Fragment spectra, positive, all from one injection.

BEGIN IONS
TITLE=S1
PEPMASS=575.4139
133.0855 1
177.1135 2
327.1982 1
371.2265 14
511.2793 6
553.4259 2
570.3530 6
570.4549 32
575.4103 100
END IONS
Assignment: The ion is C29H60NaO9+. This ion alone may not settle the call. RT 117 s.

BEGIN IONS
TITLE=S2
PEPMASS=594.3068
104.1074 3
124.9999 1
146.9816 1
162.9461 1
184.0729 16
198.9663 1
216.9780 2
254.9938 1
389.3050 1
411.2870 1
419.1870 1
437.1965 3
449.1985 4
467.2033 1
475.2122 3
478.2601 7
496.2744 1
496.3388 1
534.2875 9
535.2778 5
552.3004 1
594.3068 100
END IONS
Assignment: Neutral losses: C2H4O2 to 534.2875. Low-mass fragments fit 104.1074 C5H14NO+. Possible markers: 104.1074 (choline). RT 104 s.

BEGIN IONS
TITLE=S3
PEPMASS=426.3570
60.0826 1
85.0294 6 C4H5O2+
89.0612 1
133.0857 2
144.1023 1
151.0967 1
195.1231 1
239.1500 18 C13H21NO3+•
240.1535 1
241.1521 1
297.2050 1
311.2225 1 C18H31O4+ loss of C7H17N
367.2847 2 C22H39O4+ loss of C3H9N
407.3379 10 C25H45NO3+•
409.3405 1
424.3633 13
426.3584 100 C25H48NO4+ (precursor)
END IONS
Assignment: Best ion formula, uncertain: C25H48NO4+. Likely class: Fatty Acyls. Estimated probability 0.70. RT 106 s.

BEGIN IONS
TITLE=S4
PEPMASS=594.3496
104.1084 2
146.9823 1 C2H5NaO4P+
184.0725 13
298.2729 7 C18H36NO2+
389.3040 1
535.2798 28 C27H45NaO7P+ loss of C3H9N
553.1669 1
592.4650 1
594.3567 100 C30H54NNaO7P+ (precursor)
END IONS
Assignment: Likely the lipid LPC 22:4 (C30H54NO7P, [M+Na]+). Estimated probability 0.87. RT 114 s.

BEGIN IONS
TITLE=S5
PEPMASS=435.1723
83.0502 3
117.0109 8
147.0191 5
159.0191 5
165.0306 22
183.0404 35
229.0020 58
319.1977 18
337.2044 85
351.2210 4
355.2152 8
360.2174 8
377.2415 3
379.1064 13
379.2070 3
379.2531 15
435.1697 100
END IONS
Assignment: Best ion formula, uncertain: C19H33O7P2+. This scan alone may not settle the call. RT 116 s.

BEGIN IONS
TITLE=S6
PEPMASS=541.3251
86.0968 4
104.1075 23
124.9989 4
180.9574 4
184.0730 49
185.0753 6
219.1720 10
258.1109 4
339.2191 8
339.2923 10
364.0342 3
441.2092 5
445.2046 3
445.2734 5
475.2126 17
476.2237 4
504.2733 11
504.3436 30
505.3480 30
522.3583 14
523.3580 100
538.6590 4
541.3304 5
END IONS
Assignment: Best ion formula, uncertain: C24H50N2O9P+. RT 111 s.

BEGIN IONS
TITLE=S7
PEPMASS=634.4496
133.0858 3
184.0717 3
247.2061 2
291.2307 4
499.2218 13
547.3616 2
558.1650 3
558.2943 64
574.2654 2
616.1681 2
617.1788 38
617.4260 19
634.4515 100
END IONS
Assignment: Best ion formula, uncertain: C33H64NO10+. This scan alone may not settle the call. RT 87 s.

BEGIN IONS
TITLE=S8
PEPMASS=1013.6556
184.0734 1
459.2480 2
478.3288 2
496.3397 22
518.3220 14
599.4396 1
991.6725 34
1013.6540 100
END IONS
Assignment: Best ion formula, uncertain: C48H100N2NaO14P2+. Estimated probability 0.75. RT 97 s.

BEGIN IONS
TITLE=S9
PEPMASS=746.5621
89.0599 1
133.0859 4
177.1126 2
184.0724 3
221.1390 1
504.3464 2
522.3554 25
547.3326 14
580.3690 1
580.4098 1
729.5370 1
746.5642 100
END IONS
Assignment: Best ion formula, uncertain: C37H80NO13+. The call may need more than this one scan. RT 107 s.

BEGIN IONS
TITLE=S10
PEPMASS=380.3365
89.0606 14
133.0859 20
151.0971 3
177.1119 6
195.1229 100 C8H19O5+ loss of C12H27N
338.2094 6
363.3110 48 C20H43O5+ loss of NH3
380.3383 25 C20H46NO5+ (precursor)
END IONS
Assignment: Likely 3,6,9,12-Tetraoxatetracosan-1-ol, CCCCCCCCCCCCOCCOCCOCCOCCO or a close isomer (C20H42O5, [M+NH4]+). Likely class: Organooxygen compounds. Estimated probability 0.79. RT 111 s.
Structure candidates for C20H42O5 [M+NH4]+, most likely first: 3,6,9,12-Tetraoxatetracosan-1-ol, CCCCCCCCCCCCOCCOCCOCCOCCO: 79%; 2-[2-[2-[2-(3-methylundecoxy)ethoxy]ethoxy]ethoxy]ethanol, CCCCCCCCC(C)CCOCCOCCOCCOCCO: 4%; none of these: 17%

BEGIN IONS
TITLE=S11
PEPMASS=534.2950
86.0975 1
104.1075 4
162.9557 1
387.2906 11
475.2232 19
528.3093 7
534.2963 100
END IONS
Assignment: Neutral losses: C3H9N to 475.2232. Low-mass fragments fit 104.1075 C5H14NO+. Possible markers: 104.1075 (choline). RT 94 s.

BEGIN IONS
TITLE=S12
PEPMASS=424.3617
89.0605 13
133.0861 26
177.1124 7
195.1230 4
239.1492 100 C10H23O6+ loss of C12H27N
407.3370 32 C22H47O6+ loss of NH3
424.3641 54 C22H50NO6+ (precursor)
END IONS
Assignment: Likely Laureth-5, CCCCCCCCCCCCOCCOCCOCCOCCOCCO or a close isomer (C22H46O6, [M+NH4]+). Estimated probability 0.78. RT 106 s.
Structure candidates for C22H46O6 [M+NH4]+, most likely first: Laureth-5, CCCCCCCCCCCCOCCOCCOCCOCCOCCO: 78%; CCCCCCCCCCC(C)OCCOCCOCCOCCOCCO: 4%; none of these: 18%

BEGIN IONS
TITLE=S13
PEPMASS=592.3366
104.1074 2 C5H14NO+
146.9810 3 C2H5NaO4P+
184.0731 11
387.2902 2
409.2721 4
533.2637 41 C27H43NaO7P+ loss of C3H9N
552.3464 3
570.3552 22
592.3378 100 C30H52NNaO7P+ (precursor)
END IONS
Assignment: A weak lead: LPC 22:5, C30H52NO7P, [M+Na]+. Estimated probability 0.66. RT 92 s.

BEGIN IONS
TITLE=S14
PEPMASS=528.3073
125.0002 12 C2H6O4P+
184.0737 100 C5H15NO4P+
339.2900 9 C21H39O3+ loss of C6H8NO4P
387.2894 5 C25H39O3+ loss of C2H8NO4P
469.2899 4
504.3448 20
522.3554 26
528.3103 16 C27H47NO7P+ (precursor)
END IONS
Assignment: A weak lead: LPE 22:5, C27H46NO7P, [M+H]+. Estimated probability 0.53. RT 107 s.

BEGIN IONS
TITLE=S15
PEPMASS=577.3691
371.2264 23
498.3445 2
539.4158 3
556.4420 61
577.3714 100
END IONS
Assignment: Best ion formula, uncertain: C28H58KO9+. This ion alone may not settle the call. RT 97 s.

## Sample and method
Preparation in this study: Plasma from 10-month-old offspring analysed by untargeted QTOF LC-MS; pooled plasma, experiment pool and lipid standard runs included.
Run type: pooled QC
Study: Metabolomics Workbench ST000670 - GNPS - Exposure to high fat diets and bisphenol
